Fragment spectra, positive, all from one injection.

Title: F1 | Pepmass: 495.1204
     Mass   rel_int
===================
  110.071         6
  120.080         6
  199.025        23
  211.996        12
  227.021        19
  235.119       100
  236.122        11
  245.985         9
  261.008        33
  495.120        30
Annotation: By mass alone: 120.080 C8H10N+, 110.071 C5H8N3+. Elutes at 5.5 min.

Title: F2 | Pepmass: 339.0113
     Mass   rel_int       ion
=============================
   86.990        10 C3H3OS+
  189.012        16 C9H5N2OS+
  217.008        23
  233.969        15
  235.018         9 C10H7N2O3S+
  247.000        82 C11H7N2OS2+ (loss of C2H4O4)
  248.003        11
  274.995        41 C12H7N2O2S2+ (loss of CH2O2 + H2O)
  293.005        18 C12H9N2O3S2+ (loss of CH2O2)
  339.011       100 C13H11N2O5S2+ precursor
Annotation: Tentative composition C13H11N2O5S2+. Confidence 0.68. Elutes at 5.6 min.

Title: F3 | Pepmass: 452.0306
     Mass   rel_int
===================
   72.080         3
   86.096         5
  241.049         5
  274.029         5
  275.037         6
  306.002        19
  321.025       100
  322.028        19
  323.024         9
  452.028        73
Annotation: By mass alone: 86.096 C5H12N+. Ranked ion formulas (unconfirmed): C15H18NO11S2+, score 0.26. Elutes at 5.6 min.

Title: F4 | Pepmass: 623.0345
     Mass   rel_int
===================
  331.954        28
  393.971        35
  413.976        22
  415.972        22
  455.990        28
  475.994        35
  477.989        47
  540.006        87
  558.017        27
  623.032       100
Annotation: Unknown. Elutes at 5.6 min.

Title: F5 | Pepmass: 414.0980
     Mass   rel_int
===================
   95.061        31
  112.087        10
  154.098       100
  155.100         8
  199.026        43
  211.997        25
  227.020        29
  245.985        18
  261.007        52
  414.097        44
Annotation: Ranked ion formulas (unconfirmed): C16H20N3O8S+, score 0.59. Top candidate: [M+H]+ of C16H19N3O8S. Under C16H20N3O8S+: fragments: 261.007 C9H9O7S+, 227.020 C9H7O7+, 154.098 C7H12N3O+, 112.087 C5H10N3+, 95.061 C5H7N2+. Elutes at 5.6 min.

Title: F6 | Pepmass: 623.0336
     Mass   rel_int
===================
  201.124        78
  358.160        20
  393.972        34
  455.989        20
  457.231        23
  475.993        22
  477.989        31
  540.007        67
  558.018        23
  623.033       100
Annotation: Not annotated. Elutes at 5.7 min.

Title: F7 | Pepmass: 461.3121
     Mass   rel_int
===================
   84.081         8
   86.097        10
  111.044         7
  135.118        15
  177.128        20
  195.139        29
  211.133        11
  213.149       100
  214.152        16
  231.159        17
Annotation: By mass alone: 135.118 C10H15+, 86.097 C5H12N+, 84.081 C5H10N+. Elutes at 5.9 min.

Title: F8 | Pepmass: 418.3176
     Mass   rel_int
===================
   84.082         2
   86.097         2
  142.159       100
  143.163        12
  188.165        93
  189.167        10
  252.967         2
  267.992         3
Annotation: Ranked ion formulas (unconfirmed): C22H44NO6+, score 0.66. Under C22H44NO6+: peaks explained: 188.165 C10H22NO2+, 142.159 C9H20N+. Elutes at 5.9 min.

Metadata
Organism or sample type: Burkholderia cenocepacia
Mass spectrometer: impact II
Sample metadata: medium: synthetic CF sputum medium (SCFM2); method: positive mode, impact II; genotype: wild type; strain: J2315
Title: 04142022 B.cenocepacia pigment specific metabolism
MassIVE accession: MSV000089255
